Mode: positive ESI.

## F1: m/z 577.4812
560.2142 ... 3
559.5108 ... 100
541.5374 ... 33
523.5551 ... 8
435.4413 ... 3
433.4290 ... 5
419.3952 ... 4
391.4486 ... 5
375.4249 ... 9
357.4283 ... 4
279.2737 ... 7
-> Ion formula C36H65O5+; adduct and structure open. A better scan would help confirm this. Much of the strong signal is not assigned to this ion. tR 8.7 min.

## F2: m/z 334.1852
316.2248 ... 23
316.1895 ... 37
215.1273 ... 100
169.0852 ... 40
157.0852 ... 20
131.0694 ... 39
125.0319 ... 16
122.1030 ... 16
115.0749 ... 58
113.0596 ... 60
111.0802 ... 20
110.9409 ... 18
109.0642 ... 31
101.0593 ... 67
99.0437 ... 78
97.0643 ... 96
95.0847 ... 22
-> Best ion formula, uncertain: C15H28NO7+. The call may need more than this one scan. tR 8.7 min.

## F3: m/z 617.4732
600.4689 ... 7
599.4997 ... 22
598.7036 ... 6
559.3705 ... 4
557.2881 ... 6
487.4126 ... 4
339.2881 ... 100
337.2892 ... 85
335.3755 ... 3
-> Best ion formula, uncertain: C36H66NaO6+. A better scan would help confirm this. tR 8.7 min.

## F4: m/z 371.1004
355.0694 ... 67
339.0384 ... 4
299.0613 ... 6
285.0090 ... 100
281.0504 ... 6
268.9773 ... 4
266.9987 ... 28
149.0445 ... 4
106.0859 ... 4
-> Reads as siloxane background ion. A better scan would help confirm this. tR 8.7 min.

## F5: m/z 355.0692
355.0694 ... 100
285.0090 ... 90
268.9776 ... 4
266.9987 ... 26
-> Reads as siloxane background ion. tR 8.7 min.

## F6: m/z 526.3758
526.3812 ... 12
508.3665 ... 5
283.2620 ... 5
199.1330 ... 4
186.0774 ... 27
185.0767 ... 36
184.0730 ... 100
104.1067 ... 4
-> Best ion formula, uncertain: C26H55NO7P+. The selected precursor is its M+2 isotope peak. tR 8.8 min.

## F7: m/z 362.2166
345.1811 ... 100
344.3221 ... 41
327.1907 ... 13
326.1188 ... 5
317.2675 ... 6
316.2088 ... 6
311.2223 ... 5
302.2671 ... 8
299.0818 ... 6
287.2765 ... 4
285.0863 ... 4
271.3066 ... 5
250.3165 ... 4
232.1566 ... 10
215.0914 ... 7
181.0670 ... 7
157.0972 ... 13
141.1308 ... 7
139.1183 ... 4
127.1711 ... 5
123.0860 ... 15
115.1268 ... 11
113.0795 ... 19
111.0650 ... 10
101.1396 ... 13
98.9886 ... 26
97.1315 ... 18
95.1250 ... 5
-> Ion formula C17H32NO7+; adduct and structure open. A better scan would help confirm this. tR 8.8 min.

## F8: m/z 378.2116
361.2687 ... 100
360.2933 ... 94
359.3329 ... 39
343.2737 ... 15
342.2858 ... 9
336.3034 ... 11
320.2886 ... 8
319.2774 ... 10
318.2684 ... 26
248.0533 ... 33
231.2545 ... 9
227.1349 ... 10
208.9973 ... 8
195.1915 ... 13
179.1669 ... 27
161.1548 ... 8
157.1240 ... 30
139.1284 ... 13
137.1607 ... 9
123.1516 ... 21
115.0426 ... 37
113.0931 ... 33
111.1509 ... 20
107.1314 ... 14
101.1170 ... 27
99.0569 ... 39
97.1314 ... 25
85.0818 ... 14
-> Best ion formula, uncertain: C17H32NO8+. A better scan would help confirm this. Much of the strong signal is not assigned to this ion. tR 8.8 min.

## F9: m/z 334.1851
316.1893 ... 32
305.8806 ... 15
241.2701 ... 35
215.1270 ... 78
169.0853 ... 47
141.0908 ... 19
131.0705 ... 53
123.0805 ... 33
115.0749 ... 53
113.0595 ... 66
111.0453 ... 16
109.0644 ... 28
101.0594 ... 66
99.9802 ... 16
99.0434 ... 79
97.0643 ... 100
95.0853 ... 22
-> Best ion formula, uncertain: C15H28NO7+. The call may need more than this one scan. tR 8.8 min.

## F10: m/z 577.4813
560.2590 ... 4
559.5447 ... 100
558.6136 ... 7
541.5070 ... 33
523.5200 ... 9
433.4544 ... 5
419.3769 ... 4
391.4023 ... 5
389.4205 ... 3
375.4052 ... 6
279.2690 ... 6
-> Ion formula C36H65O5+; adduct and structure open. A better scan would help confirm this. Much of the strong signal is not assigned to this ion. tR 8.9 min.

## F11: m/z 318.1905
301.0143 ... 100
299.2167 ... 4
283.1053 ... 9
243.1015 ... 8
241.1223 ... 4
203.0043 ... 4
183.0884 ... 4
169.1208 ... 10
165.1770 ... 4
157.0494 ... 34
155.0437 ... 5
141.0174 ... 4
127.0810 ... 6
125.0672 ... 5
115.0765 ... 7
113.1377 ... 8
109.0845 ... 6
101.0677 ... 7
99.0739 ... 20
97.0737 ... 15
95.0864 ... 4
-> Ion formula C15H28NO6+; adduct and structure open. A better scan would help confirm this. Much of the strong signal is not assigned to this ion. tR 8.9 min.

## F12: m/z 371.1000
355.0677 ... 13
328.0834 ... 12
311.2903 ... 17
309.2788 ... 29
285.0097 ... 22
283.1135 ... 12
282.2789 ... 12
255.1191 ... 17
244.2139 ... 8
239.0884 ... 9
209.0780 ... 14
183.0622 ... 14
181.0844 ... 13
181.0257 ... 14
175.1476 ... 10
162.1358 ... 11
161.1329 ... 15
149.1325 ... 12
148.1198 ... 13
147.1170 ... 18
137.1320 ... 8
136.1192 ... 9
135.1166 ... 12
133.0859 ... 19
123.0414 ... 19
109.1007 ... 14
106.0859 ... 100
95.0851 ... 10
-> Reads as siloxane background ion. A better scan would help confirm this. tR 9.0 min.

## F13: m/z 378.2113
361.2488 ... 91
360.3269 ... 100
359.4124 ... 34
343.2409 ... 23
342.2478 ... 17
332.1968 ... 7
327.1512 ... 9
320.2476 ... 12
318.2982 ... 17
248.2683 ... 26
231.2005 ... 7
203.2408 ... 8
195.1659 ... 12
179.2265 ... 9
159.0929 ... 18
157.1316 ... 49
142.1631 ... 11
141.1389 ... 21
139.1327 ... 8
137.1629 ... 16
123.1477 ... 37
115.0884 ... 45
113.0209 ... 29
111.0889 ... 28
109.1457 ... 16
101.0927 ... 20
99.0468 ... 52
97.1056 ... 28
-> Low-mass fragments fit 141.1389 C8H17N2+. tR 9.0 min.

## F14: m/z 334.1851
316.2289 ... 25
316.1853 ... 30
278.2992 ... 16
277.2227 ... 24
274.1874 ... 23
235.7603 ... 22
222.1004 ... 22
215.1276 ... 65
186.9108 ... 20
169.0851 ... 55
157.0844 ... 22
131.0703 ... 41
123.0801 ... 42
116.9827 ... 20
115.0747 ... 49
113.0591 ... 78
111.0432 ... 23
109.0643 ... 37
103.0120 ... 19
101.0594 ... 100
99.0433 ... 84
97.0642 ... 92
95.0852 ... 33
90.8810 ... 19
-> Best ion formula, uncertain: C15H28NO7+. The call may need more than this one scan. tR 9.0 min.

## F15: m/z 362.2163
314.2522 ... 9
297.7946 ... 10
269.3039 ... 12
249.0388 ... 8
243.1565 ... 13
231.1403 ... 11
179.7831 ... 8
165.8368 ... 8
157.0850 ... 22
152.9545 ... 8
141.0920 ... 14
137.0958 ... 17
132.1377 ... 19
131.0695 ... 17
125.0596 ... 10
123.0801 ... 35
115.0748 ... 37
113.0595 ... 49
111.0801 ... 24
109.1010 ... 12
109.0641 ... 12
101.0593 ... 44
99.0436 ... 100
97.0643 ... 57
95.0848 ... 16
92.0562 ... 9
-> Peaks explained: 123.0801 C8H11O+, 115.0748 C6H11O2+, 113.0595 C6H9O2+, 101.0593 C5H9O2+, 99.0436 C5H7O2+, 97.0643 C6H9O+. Likely formula C17H28O7 ([M+NH4]+, ion C17H32NO7+). tR 9.0 min.

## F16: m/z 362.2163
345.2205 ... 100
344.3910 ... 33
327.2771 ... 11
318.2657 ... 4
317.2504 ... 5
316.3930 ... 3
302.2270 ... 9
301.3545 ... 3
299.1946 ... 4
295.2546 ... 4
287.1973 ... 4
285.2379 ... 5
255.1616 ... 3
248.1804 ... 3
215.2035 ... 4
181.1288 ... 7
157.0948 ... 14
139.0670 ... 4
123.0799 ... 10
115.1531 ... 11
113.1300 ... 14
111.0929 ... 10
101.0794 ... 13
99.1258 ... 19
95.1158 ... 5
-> Ion formula C17H32NO7+; adduct and structure open. A better scan would help confirm this. Much of the strong signal is not assigned to this ion. tR 9.0 min.

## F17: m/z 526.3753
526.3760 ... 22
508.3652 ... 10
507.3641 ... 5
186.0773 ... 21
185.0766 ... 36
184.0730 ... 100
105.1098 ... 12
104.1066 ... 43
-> Best ion formula, uncertain: C26H55NO7P+. The selected precursor is its M+2 isotope peak. tR 9.1 min.

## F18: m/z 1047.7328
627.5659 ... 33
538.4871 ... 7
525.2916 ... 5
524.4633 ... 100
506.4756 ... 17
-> Ion formula C52H109N2O14P2+; adduct and structure open. A better scan would help confirm this. Much of the strong signal is not assigned to this ion. tR 9.1 min.

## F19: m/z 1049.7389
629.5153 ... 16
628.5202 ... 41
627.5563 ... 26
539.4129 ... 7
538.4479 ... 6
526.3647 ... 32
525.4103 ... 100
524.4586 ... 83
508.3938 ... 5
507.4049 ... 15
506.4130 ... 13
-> Ion formula C52H109N2O14P2+; adduct and structure open. The selected precursor is its M+2 isotope peak. tR 9.2 min.

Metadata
Sample origin: Homo sapiens
Mass spectrometer: LTQ Velos ETD
Study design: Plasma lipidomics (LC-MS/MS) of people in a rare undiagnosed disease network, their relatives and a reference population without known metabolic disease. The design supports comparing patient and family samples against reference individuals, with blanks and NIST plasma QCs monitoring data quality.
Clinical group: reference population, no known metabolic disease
Material: blood plasma
Method: LC-MS/MS lipidomics positive mode
Data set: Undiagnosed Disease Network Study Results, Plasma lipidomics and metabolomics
